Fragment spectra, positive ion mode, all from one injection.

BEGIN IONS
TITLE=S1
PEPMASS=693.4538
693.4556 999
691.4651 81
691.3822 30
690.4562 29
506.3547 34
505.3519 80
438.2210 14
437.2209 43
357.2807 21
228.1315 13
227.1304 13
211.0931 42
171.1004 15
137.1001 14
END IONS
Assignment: Fragments with one fitting formula: 171.1004 C9H15O3+. Elutes at 8.1 min.

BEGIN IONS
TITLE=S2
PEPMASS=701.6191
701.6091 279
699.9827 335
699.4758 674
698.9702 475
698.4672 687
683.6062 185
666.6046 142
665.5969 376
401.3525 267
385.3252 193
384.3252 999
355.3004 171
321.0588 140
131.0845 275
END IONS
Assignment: Tentative composition C44H81N2O4+. Elutes at 8.2 min.

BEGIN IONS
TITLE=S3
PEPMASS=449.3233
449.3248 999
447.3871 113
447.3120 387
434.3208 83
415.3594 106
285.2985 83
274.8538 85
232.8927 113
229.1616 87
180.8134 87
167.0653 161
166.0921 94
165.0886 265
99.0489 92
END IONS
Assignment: Not annotated. Elutes at 8.2 min.

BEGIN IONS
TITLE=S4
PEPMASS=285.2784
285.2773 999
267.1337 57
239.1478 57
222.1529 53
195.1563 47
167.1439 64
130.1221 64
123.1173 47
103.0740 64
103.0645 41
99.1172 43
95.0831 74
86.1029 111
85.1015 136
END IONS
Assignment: C18H37O2+; most likely C18H36O2 as [M+H]+. No structure assigned. Elutes at 8.1 min.

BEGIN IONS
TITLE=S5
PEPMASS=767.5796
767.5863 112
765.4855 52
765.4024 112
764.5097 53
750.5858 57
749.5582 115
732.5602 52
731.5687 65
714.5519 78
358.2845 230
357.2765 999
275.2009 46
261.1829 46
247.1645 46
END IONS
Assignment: C48H79O7+; most likely C48H78O7 as [M+H]+. No structure assigned. This scan alone may not settle the call. Elutes at 8.1 min.
Candidates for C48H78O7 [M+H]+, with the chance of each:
CC(CCC(=O)OC1CCC2(C)C(C1)CC(O)C1C2CCC2(C)C(C(C)CCC(=O)O)CCC12)C1CCC2C3C(O)CC4CC(O)CCC4(C)C3CCC12C (0.13)
CC(CCC(=O)OC1CCC2(C)C(CCC3C2CC(O)C2(C)C(C(C)CCC(=O)O)CCC32)C1)C1CCC2C3CCC4CC(O)CCC4(C)C3CC(O)C12C (0.03)
not listed (0.84)
Fragment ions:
767.5863: precursor
358.2845: C24H38O2+•
357.2765: C24H37O2+
261.1829: C17H25O2+

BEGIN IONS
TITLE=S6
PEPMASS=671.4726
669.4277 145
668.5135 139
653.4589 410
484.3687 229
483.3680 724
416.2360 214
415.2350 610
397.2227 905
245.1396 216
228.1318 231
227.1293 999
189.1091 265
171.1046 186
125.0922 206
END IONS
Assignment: The ion is C37H67O10+. This scan alone may not settle the call. Elutes at 8.1 min.

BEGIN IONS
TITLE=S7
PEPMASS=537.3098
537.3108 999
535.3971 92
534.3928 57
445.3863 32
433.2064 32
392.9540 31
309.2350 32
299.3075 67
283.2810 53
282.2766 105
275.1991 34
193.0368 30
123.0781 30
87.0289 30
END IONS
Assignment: Unassigned. Elutes at 8.1 min.

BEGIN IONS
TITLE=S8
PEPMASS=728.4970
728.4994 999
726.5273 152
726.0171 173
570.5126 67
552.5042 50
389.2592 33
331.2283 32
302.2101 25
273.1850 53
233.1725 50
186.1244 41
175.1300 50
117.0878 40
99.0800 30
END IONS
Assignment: Fragments with one fitting formula: 99.0800 C6H11O+. Elutes at 8.2 min.

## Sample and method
Organism or sample type: Homo sapiens
Acquired on: maXis
Material: feces
Project: Danone fermentation study
